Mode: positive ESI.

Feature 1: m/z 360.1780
105.0327 100% [C7H5O+]
106.0359 6%
163.0741 97% [C10H11O2+]
164.0774 9%
197.0108 7%
215.0213 11%
Assignment: [M+NH4]+ of C20H22O5; best candidate, uncertain: Di(propylene glycol) dibenzoate, CC(COCC(C)OC(=O)c1ccccc1)OC(=O)c1ccccc1. It comes off at 406 s.
Ranked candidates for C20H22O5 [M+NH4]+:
- Di(propylene glycol) dibenzoate, CC(COCC(C)OC(=O)c1ccccc1)OC(=O)c1ccccc1: 0.62
- 2-(2-benzoyloxypropoxy)propyl benzoate, CC(COC(=O)c1ccccc1)OCC(C)OC(=O)c1ccccc1: 0.14
- 2-(1-benzoyloxypropan-2-yloxy)propyl benzoate, CC(COC(=O)c1ccccc1)OC(C)COC(=O)c1ccccc1: 0.06
- 3-(3-benzoyloxypropoxy)propyl benzoate, O=C(OCCCOCCCOC(=O)c1ccccc1)c1ccccc1: 0.04
- something else: 0.14

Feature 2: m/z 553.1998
105.0329 9% [C7H5O+]
106.0490 4%
125.0965 2% [C8H13O+]
149.0591 17%
163.0739 11%
193.0852 2%
227.1256 2%
233.0769 2% [C11H14NaO4+]
333.0923 22% [C15H18NaO7+]
334.0976 2%
431.1645 13% [C21H28NaO8+]
432.1673 4%
503.1367 2%
553.2000 100% [C28H34NaO10+ (precursor)]
Assignment: Ion formula probably C28H34NaO10+. A better scan would help confirm this. It comes off at 408 s.
Ranked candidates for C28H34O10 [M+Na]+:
- bis[2-(2-benzoyloxyethoxy)ethyl] hexanedioate, O=C(CCCCC(=O)OCCOCCOC(=O)c1ccccc1)OCCOCCOC(=O)c1ccccc1: 0.26
- something else: 0.74

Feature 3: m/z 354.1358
105.0329 100% [C7H5O+]
106.0351 11%
149.0621 4%
163.0740 47%
164.0778 6%
199.0441 5%
303.0762 5%
Assignment: Ion formula probably C18H21NNaO5+. This ion alone may not settle the call. It comes off at 409 s.

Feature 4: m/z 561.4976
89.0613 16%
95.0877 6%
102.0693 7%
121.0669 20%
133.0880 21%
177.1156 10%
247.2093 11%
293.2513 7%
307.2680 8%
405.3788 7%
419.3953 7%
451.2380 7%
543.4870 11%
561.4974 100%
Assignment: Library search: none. Formula: undetermined. Precursor loses H2O to 543.4870. By mass alone: 89.0613 C4H9O2+. It comes off at 413 s.

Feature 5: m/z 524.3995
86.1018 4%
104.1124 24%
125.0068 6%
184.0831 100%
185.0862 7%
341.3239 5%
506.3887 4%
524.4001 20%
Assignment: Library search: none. Candidate ion formulas, none certain: C30H54NO6+ (59% of fragment height); C27H58NO6S+ (66% of fragment height). It comes off at 429 s.

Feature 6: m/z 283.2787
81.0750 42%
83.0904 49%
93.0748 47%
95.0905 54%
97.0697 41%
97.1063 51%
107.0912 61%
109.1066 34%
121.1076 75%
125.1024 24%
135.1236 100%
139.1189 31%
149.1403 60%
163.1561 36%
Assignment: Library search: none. Formula: undetermined. It comes off at 429 s.

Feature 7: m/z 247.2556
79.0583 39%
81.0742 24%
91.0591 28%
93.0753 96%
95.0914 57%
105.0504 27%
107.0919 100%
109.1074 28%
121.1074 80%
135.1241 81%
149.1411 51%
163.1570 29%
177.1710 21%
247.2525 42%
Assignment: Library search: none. Formula: undetermined. It comes off at 431 s.

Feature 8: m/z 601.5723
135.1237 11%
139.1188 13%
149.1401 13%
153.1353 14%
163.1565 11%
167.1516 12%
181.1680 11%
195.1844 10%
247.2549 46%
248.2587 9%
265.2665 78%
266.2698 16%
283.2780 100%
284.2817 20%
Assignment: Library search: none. Formula: undetermined. By mass alone: 163.1565 C6H19N4O+, 149.1401 C5H17N4O+. It comes off at 432 s.

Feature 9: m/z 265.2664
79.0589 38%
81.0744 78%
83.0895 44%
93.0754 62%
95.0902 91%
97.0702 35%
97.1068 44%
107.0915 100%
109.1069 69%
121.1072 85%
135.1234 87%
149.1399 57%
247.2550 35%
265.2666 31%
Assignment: Ion formula probably C17H33N2+. Much of the strong signal is not assigned to this ion. It comes off at 432 s.

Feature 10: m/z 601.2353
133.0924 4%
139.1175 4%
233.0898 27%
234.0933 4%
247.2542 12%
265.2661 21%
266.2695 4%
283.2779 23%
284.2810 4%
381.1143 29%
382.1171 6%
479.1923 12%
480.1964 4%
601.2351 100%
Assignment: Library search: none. Formula: undetermined. It comes off at 435 s.

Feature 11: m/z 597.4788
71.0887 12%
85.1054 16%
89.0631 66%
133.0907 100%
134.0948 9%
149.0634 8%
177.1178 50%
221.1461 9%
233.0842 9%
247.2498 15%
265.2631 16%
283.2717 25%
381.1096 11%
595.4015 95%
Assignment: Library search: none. Formula: undetermined. It comes off at 437 s.

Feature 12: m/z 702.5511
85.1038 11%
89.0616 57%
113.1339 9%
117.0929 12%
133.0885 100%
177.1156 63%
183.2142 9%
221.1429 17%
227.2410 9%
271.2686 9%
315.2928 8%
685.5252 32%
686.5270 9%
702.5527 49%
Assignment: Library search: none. Formula: undetermined. Precursor loses NH3 to 685.5252. By mass alone: 113.1339 C8H17+. It comes off at 438 s.

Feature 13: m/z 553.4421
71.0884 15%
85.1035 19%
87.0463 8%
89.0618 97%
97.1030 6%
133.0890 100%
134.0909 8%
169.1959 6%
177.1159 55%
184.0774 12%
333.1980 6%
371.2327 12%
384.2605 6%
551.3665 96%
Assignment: Ion formula C28H61N2O8+; adduct and structure open. This ion alone may not settle the call. Much of the strong signal is not assigned to this ion. It comes off at 439 s.

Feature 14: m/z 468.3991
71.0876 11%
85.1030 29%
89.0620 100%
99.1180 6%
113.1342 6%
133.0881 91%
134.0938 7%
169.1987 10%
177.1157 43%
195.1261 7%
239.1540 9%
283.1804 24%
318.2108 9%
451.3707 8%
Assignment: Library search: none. Formula: undetermined. By mass alone: 113.1342 C8H17+, 99.1180 C7H15+, 85.1030 C6H13+. It comes off at 442 s.

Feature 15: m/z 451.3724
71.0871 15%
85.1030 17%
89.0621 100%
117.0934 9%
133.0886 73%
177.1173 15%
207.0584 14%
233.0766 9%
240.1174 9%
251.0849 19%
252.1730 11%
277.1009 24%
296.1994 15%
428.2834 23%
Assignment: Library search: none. Formula: undetermined. By mass alone: 85.1030 C6H13+, 71.0871 C5H11+. It comes off at 443 s.

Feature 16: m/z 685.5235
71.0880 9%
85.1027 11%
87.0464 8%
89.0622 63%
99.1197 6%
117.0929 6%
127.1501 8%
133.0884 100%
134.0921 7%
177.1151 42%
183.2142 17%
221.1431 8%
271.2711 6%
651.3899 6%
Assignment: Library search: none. Formula: undetermined. By mass alone: 85.1027 C6H13+. It comes off at 447 s.

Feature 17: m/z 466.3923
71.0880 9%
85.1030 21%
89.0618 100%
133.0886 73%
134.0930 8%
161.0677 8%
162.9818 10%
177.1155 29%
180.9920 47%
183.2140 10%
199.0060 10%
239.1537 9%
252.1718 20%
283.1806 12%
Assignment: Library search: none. Formula: undetermined. By mass alone: 85.1030 C6H13+. It comes off at 452 s.

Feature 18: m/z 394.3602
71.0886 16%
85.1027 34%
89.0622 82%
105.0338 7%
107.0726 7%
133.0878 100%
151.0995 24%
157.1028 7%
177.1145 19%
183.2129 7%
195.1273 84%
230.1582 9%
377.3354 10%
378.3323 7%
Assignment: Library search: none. Formula: undetermined. Precursor loses NH3 to 377.3354. By mass alone: 85.1027 C6H13+. It comes off at 453 s.

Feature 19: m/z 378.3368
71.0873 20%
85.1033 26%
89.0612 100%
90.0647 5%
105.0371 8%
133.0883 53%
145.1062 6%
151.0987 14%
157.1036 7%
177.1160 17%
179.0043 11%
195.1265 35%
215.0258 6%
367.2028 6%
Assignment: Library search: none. Formula: undetermined. By mass alone: 89.0612 C4H9O2+, 71.0873 C5H11+. It comes off at 453 s.

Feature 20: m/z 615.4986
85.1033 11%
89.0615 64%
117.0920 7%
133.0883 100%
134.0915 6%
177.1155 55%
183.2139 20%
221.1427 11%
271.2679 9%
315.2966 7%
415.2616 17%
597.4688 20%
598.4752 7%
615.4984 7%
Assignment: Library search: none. Formula: undetermined. By mass alone: 89.0615 C4H9O2+. It comes off at 454 s.

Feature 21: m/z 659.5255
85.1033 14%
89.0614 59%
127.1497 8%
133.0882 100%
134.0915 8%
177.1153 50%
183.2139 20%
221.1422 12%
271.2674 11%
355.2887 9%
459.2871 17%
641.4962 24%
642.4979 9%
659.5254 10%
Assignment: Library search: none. Formula: undetermined. By mass alone: 127.1497 C9H19+, 89.0614 C4H9O2+. It comes off at 455 s.

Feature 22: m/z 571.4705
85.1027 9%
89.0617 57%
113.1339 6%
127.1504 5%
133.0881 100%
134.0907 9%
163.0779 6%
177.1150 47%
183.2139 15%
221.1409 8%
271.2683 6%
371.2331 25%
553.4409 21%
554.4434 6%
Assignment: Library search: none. Formula: undetermined. By mass alone: 113.1339 C8H17+, 85.1027 C6H13+. It comes off at 456 s.

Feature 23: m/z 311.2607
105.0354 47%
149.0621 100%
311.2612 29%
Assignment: Ion formula probably C19H35O3+. This ion alone may not settle the call. Much of the strong signal is not assigned to this ion. It comes off at 461 s.

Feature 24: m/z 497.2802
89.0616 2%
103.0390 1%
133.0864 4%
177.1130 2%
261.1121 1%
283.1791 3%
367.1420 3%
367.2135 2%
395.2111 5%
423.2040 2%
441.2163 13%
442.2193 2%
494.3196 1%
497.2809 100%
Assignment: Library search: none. Formula: undetermined. Precursor loses C4H8 to 441.2163. It comes off at 463 s.

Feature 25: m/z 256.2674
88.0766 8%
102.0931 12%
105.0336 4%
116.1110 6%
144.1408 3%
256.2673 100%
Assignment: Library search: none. Formula: undetermined. By mass alone: 102.0931 C5H12NO+, 88.0766 C4H10NO+. It comes off at 468 s.

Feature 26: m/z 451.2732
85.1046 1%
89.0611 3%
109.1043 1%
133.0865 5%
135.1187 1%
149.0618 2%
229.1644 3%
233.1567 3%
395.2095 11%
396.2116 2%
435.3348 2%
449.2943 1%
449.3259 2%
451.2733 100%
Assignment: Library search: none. Formula: undetermined. Precursor loses C4H8 to 395.2095. By mass alone: 89.0611 C4H9O2+. It comes off at 472 s.

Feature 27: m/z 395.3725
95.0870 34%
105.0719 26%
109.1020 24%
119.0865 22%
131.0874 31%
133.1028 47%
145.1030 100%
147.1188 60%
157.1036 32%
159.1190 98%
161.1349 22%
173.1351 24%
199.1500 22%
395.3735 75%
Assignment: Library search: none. Formula: undetermined. By mass alone: 109.1020 C8H13+, 95.0870 C7H11+. It comes off at 474 s.

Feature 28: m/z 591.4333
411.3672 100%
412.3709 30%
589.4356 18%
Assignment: Ion formula probably C35H59O7+. A better scan would help confirm this. It comes off at 479 s.

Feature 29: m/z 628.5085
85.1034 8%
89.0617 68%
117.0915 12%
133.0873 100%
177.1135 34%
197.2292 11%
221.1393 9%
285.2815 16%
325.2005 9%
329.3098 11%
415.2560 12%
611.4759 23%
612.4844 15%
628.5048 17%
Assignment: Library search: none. Formula: undetermined. Precursor loses NH3 to 611.4759. It comes off at 483 s.

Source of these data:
Species: Homo sapiens
Instrument: maXis
Preparation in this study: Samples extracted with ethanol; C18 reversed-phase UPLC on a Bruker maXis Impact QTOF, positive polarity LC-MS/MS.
Method: C18 RP-UPLC maXis Impact positive mode
Material: feces
Clinical group: healthy late preterm infant
